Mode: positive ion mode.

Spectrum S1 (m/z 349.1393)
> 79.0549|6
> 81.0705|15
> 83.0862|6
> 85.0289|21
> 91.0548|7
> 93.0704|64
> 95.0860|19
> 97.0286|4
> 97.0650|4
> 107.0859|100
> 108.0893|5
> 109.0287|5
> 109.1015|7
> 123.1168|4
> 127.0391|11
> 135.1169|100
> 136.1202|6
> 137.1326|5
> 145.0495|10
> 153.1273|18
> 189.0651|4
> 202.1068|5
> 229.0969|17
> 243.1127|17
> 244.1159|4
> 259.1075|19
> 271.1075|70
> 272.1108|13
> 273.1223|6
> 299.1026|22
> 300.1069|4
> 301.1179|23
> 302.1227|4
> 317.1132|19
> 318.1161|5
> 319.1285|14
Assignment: Likely formula C17H20N2O6 ([M+H]+, ion C17H21N2O6+). This scan alone may not settle the call. Observed at 2.3 min.
Peak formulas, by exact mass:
- 79.0549 C6H7+
- 81.0705 C6H9+
- 83.0862 C6H11+
- 85.0289 C4H5O2+
- 91.0548 C7H7+
- 93.0704 C7H9+
- 95.0860 C7H11+
- 97.0650 C6H9O+
- 107.0859 C8H11+
- 109.0287 C6H5O2+
- 109.1015 C8H13+
- 127.0391 C6H7O3+
- 135.1169 C10H15+
- 137.1326 C10H17+
- 145.0495 C6H9O4+
- 153.1273 C10H17O+
- 202.1068 C9H16NO4+
- 229.0969 C13H13N2O2+
- 243.1127 C14H15N2O2+
- 259.1075 C14H15N2O3+ loss of C3H6O3
- 271.1075 C15H15N2O3+ loss of C2H6O3
- 299.1026 C16H15N2O4+ loss of CH6O2
- 301.1179 C16H17N2O4+ loss of CH4O2
- 317.1132 C16H17N2O5+ loss of CH4O
- 319.1285 C16H19N2O5+ loss of CH2O

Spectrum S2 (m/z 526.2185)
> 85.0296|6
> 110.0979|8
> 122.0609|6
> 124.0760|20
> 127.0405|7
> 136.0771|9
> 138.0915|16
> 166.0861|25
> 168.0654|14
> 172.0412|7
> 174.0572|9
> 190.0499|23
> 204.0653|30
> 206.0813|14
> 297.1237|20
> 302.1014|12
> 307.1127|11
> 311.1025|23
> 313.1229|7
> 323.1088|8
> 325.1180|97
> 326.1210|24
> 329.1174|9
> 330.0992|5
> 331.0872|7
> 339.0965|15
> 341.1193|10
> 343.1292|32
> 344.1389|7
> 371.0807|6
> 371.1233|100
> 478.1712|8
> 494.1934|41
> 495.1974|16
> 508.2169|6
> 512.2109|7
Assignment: Likely formula C27H31N3O8 ([M+H]+, ion C27H32N3O8+). Observed at 2.8 min.
Peak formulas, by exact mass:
- 122.0609 C7H8NO+
- 124.0760 C7H10NO+
- 138.0915 C8H12NO+
- 166.0861 C9H12NO2+
- 168.0654 C8H10NO3+
- 190.0499 C10H8NO3+
- 204.0653 C11H10NO3+
- 206.0813 C11H12NO3+
- 297.1237 C17H17N2O3+
- 302.1014 C16H16NO5+
- 307.1127 C11H19N2O8+
- 311.1025 C17H15N2O4+
- 313.1229 C22H17O2+
- 325.1180 C18H17N2O4+
- 329.1174 C22H17O3+
- 330.0992 C17H16NO6+
- 339.0965 C15H17NO8+•
- 343.1292 C18H19N2O5+
- 344.1389 C21H18N3O2+
- 371.1233 C19H19N2O6+
- 494.1934 C26H28N3O7+ loss of CH4O

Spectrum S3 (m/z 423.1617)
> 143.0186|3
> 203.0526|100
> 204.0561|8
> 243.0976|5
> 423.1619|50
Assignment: Likely formula C19H28O9 ([M+Na]+, ion C19H28NaO9+). Observed at 2.5 min.
Peak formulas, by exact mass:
- 203.0526 C6H12NaO6+
- 423.1619 C19H28NaO9+ precursor

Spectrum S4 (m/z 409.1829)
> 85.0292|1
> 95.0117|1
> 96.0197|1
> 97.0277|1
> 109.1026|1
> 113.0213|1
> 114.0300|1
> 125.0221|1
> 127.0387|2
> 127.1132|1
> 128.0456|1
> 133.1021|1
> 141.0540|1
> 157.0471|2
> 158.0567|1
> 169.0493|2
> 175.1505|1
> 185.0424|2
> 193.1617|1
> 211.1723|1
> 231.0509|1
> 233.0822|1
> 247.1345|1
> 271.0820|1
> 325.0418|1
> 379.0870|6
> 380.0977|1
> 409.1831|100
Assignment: Likely formula C19H30O8 ([M+Na]+, ion C19H30NaO8+). Observed at 2.3 min.
Peak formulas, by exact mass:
- 85.0292 C4H5O2+
- 97.0277 C5H5O2+
- 113.0213 C3H6NaO3+
- 125.0221 C4H6NaO3+
- 127.0387 C6H7O3+
- 133.1021 C10H13+
- 141.0540 C7H9O3+
- 157.0471 C5H10NaO4+
- 169.0493 C8H9O4+
- 185.0424 C6H10NaO5+
- 231.0509 C9H11O7+
- 247.1345 C15H19O3+
- 271.0820 C12H15O7+
- 409.1831 C19H30NaO8+ precursor

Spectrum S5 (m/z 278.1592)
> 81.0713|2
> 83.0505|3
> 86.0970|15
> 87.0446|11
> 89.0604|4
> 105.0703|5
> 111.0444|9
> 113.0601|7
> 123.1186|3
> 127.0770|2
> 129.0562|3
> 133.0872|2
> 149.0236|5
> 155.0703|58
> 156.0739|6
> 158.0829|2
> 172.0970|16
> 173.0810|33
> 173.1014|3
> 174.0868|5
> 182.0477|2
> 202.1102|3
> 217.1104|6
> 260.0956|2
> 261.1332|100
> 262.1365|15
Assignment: [M+NH4]+ of C12H20O6; best candidate, uncertain: 1,4,7,10-tetraoxacyclohexadecane-11,16-dione, O=C1CCCCC(=O)OCCOCCOCCO1. Observed at 2.6 min.
Possible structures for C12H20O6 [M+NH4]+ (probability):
- 1,4,7,10-tetraoxacyclohexadecane-11,16-dione, O=C1CCCCC(=O)OCCOCCOCCO1 (59%)
- other (41%)
Peak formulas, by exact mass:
- 87.0446 C4H7O2+
- 89.0604 C4H9O2+
- 105.0703 C8H9+
- 111.0444 C6H7O2+
- 113.0601 C6H9O2+
- 149.0236 C8H5O3+
- 172.0970 C8H14NO3+
- 173.0810 C8H13O4+
- 261.1332 C12H21O6+ loss of NH3

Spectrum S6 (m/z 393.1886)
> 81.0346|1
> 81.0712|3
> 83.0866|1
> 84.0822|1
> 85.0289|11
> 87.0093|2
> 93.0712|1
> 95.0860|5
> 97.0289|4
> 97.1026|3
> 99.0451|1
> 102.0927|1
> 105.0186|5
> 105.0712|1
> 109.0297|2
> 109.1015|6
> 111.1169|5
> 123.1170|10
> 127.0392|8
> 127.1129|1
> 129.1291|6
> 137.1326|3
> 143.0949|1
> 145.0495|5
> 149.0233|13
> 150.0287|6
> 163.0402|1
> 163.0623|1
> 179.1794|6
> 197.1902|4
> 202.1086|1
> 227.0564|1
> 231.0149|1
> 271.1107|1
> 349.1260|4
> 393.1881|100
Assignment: Ion formula probably C19H30NaO7+. Observed at 2.6 min.
Peak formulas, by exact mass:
- 81.0346 C5H5O+
- 83.0866 C6H11+
- 85.0289 C4H5O2+
- 95.0860 C7H11+
- 97.0289 C5H5O2+
- 99.0451 C5H7O2+
- 105.0186 C3H5O4+
- 109.1015 C8H13+
- 111.1169 C8H15+
- 123.1170 C9H15+
- 127.0392 C6H7O3+
- 127.1129 C8H15O+
- 137.1326 C10H17+
- 145.0495 C6H9O4+
- 149.0233 C8H5O3+
- 163.0402 C9H7O3+
- 179.1794 C13H23+
- 197.1902 C13H25O+
- 227.0564 C10H11O6+
- 349.1260 C16H22NaO7+ loss of C3H8
- 393.1881 C19H30NaO7+ precursor

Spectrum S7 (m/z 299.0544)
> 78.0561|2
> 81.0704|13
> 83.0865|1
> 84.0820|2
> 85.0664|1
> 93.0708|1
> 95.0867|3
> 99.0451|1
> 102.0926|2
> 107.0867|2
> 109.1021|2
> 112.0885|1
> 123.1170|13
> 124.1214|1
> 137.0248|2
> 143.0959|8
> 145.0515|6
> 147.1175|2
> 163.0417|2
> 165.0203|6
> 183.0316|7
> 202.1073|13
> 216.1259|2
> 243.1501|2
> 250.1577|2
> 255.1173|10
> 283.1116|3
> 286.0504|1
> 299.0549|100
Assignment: Low-mass fragments fit 99.0451 C5H7O2+, 93.0708 C7H9+, 83.0865 C6H11+, 81.0704 C6H9+. Observed at 2.9 min.

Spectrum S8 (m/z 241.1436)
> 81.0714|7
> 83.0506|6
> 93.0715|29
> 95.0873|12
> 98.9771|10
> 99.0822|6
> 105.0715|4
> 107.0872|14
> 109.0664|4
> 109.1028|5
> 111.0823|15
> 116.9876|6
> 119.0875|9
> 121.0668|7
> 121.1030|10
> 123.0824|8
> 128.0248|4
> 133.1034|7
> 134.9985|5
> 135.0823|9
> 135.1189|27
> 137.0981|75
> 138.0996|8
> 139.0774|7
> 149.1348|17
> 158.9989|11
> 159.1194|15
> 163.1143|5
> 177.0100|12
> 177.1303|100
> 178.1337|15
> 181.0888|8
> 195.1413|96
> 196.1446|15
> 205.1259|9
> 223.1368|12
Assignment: Composition C13H21O4+; not identified further. This ion alone may not settle the call. Much of the strong signal is not assigned to this ion. Observed at 2.5 min.

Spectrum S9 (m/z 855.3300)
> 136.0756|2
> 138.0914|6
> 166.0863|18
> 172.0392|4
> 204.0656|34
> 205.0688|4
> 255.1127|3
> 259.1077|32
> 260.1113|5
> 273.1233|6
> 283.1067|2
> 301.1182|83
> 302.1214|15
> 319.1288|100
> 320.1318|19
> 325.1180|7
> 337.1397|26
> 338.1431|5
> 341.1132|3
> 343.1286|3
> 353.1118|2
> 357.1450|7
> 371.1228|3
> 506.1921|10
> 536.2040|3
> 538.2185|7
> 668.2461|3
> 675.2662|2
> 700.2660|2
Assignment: Likely formula C41H50N4O16 ([M+H]+, ion C41H51N4O16+). Observed at 2.5 min.
Peak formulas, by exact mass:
- 138.0914 C8H12NO+
- 166.0863 C9H12NO2+
- 204.0656 C11H10NO3+
- 259.1077 C14H15N2O3+
- 273.1233 C15H17N2O3+
- 301.1182 C16H17N2O4+
- 319.1288 C16H19N2O5+
- 325.1180 C18H17N2O4+
- 337.1397 C16H21N2O6+
- 357.1450 C19H21N2O5+
- 506.1921 C27H28N3O7+
- 538.2185 C28H32N3O8+

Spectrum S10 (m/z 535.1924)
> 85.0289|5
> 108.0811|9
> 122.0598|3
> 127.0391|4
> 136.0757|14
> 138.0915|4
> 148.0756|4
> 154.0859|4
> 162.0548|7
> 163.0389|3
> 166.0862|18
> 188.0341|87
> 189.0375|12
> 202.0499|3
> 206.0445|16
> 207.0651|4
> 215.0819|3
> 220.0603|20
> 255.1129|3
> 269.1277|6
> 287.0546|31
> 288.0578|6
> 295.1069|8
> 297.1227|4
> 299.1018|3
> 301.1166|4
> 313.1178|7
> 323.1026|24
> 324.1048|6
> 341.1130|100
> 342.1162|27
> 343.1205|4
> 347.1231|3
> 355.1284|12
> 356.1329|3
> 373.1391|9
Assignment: Formula candidates: C25H31N2O11+, score 0.35. Losses from the precursor: C6H12O6 to 355.1284. Low-mass fragments fit 108.0811 C7H10N+, 85.0289 C4H5O2+. Observed at 2.6 min.

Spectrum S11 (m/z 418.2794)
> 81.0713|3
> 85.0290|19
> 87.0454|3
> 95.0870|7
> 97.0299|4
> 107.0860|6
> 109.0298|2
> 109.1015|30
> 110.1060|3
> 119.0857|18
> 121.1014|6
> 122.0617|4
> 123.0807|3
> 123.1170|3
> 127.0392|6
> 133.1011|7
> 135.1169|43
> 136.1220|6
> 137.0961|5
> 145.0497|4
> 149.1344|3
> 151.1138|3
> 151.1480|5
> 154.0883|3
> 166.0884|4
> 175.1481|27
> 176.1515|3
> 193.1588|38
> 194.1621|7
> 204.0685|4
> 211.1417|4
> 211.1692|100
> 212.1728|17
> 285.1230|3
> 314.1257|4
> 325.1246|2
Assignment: Likely formula C21H36O7 ([M+NH4]+, ion C21H40NO7+). Observed at 2.8 min.
Peak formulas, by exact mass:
- 85.0290 C4H5O2+
- 107.0860 C8H11+
- 109.1015 C8H13+
- 119.0857 C9H11+
- 121.1014 C9H13+
- 127.0392 C6H7O3+
- 133.1011 C10H13+
- 135.1169 C10H15+
- 137.0961 C9H13O+
- 151.1480 C11H19+
- 175.1481 C13H19+
- 193.1588 C13H21O+
- 211.1692 C13H23O2+

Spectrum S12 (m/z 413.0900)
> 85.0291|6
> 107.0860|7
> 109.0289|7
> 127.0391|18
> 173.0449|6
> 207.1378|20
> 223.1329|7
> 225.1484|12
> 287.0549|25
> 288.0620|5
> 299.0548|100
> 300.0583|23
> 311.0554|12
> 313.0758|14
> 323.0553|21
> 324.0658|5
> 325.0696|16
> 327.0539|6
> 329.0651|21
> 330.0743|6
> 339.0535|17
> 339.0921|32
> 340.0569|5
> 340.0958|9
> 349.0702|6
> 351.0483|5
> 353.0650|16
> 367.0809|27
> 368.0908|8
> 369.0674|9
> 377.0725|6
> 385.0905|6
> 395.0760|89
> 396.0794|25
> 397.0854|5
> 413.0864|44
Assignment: Low-mass fragments fit 109.0289 C6H5O2+, 107.0860 C8H11+, 85.0291 C4H5O2+. Observed at 2.8 min.

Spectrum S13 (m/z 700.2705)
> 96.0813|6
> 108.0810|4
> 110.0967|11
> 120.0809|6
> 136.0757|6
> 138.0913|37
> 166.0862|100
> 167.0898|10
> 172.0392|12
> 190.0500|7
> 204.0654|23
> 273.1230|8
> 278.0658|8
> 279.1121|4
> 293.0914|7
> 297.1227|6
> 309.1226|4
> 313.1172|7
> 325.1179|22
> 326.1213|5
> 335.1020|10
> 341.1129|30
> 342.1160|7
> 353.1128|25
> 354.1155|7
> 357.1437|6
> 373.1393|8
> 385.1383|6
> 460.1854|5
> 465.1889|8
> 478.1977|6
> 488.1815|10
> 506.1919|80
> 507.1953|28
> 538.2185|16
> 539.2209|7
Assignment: Ion formula probably C34H42N3O13+. Observed at 2.5 min.
Peak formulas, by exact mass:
- 96.0813 C6H10N+
- 108.0810 C7H10N+
- 110.0967 C7H12N+
- 120.0809 C8H10N+
- 136.0757 C8H10NO+
- 138.0913 C8H12NO+
- 166.0862 C9H12NO2+
- 172.0392 C10H6NO2+
- 190.0500 C10H8NO3+
- 204.0654 C11H10NO3+
- 273.1230 C15H17N2O3+
- 278.0658 C13H12NO6+
- 279.1121 C17H15N2O2+
- 293.0914 C17H13N2O3+
- 297.1227 C17H17N2O3+
- 309.1226 C18H17N2O3+
- 325.1179 C18H17N2O4+
- 335.1020 C19H15N2O4+
- 341.1129 C18H17N2O5+
- 353.1128 C19H17N2O5+
- 357.1437 C19H21N2O5+
- 373.1393 C19H21N2O6+
- 465.1889 C22H29N2O9+
- 478.1977 C26H28N3O6+
- 488.1815 C27H26N3O6+
- 506.1919 C27H28N3O7+
- 538.2185 C28H32N3O8+

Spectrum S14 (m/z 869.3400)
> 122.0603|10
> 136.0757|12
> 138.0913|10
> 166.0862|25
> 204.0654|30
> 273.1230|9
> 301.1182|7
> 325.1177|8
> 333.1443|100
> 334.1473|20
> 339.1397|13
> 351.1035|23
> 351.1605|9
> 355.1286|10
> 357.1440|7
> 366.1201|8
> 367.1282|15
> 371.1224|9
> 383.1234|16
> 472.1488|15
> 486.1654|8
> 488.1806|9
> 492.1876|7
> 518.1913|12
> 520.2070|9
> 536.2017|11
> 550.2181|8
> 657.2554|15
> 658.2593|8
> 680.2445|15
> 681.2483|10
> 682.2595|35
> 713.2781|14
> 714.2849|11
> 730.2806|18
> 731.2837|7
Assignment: Low-mass fragments fit 122.0603 C7H8NO+. Observed at 2.7 min.

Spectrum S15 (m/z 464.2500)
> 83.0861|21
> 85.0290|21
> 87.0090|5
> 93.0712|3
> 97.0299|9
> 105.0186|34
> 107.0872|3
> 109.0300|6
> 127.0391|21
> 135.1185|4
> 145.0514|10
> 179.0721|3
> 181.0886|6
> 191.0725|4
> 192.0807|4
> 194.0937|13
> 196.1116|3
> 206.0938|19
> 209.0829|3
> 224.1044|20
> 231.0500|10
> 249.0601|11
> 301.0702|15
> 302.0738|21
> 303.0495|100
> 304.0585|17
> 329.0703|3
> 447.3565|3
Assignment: Ion formula probably C21H38NO10+. The call may need more than this one scan. Observed at 2.8 min.

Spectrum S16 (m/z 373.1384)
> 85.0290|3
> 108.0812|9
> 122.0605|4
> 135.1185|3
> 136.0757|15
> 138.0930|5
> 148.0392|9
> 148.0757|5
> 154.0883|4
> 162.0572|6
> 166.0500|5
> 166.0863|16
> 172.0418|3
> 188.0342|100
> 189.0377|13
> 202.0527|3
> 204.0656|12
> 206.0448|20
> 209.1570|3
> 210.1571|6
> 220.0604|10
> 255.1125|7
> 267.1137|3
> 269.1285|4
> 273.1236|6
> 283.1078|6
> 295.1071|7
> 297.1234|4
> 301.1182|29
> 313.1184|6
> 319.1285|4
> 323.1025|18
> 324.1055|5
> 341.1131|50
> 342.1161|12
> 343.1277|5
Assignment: Ion formula probably C19H21N2O6+. This scan alone may not settle the call. Observed at 2.7 min.
Peak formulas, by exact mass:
- 108.0812 C7H10N+
- 122.0605 C7H8NO+
- 136.0757 C8H10NO+
- 148.0392 C8H6NO2+
- 148.0757 C9H10NO+
- 166.0500 C8H8NO3+
- 166.0863 C9H12NO2+
- 188.0342 C10H6NO3+
- 204.0656 C11H10NO3+
- 206.0448 C10H8NO4+
- 220.0604 C11H10NO4+
- 255.1125 C15H15N2O2+
- 269.1285 C16H17N2O2+
- 273.1236 C15H17N2O3+
- 283.1078 C16H15N2O3+ loss of C3H6O3
- 295.1071 C17H15N2O3+ loss of C2H6O3
- 301.1182 C16H17N2O4+ loss of C3H4O2
- 313.1184 C17H17N2O4+ loss of C2H4O2
- 319.1285 C16H19N2O5+ loss of C3H2O
- 323.1025 C18H15N2O4+ loss of CH6O2
- 341.1131 C18H17N2O5+ loss of CH4O

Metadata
Organism: Zea mays
MS platform: Q-Exactive
This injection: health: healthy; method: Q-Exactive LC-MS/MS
Title: 3D-Maize I
